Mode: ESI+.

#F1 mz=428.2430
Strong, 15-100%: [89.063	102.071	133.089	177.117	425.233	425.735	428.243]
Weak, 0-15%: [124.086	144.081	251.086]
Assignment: Ion formula probably C23H35NNaO5+. This ion alone may not settle the call. Observed at 226 s.

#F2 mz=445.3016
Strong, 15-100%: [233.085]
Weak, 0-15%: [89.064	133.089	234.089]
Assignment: Ion formula probably C21H41N4O6+. This scan alone may not settle the call. Observed at 229 s.

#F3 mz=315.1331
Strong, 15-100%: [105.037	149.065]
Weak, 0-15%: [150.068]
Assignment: Ion formula probably C16H24ClO4+. This ion alone may not settle the call. Much of the strong signal is not assigned to this ion. Observed at 248 s.

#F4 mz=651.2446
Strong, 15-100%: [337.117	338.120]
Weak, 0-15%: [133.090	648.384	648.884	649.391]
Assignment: Ion formula probably C32H46Cl2NaO8+. This ion alone may not settle the call. (p = 0.65). Observed at 251 s.

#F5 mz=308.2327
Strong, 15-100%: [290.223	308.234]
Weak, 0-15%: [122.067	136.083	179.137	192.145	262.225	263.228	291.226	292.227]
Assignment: Precursor loses H2O to 290.223, CH2O2 to 262.225. Formula candidates: C17H30N3O2+ (44% of fragment height). If right, neutral C17H29N3O2, [M+H]+. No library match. Observed at 255 s.

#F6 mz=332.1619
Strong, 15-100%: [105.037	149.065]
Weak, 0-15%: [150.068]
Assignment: Ion formula probably C17H22N3O4+. This ion alone may not settle the call. Much of the strong signal is not assigned to this ion. Observed at 258 s.

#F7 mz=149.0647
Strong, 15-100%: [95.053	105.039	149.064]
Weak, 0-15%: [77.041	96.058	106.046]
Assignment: Formula candidates: C6H13O2S+ (79% of fragment height). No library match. Observed at 274 s.

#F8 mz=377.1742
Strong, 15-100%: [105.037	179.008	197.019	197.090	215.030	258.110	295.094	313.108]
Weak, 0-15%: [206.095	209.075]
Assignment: Formula candidates: C16H29N2O6S+ (92% of fragment height). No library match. Observed at 278 s.

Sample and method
Sample origin: Homo sapiens
Acquired on: maXis
Preparation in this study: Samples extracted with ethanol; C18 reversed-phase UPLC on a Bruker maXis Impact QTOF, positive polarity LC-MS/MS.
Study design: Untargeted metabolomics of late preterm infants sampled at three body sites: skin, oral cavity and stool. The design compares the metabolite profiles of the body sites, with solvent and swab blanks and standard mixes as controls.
Material: skin swab
Method: C18 RP-UPLC maXis Impact positive mode
Clinical group: healthy late preterm infant
Accession: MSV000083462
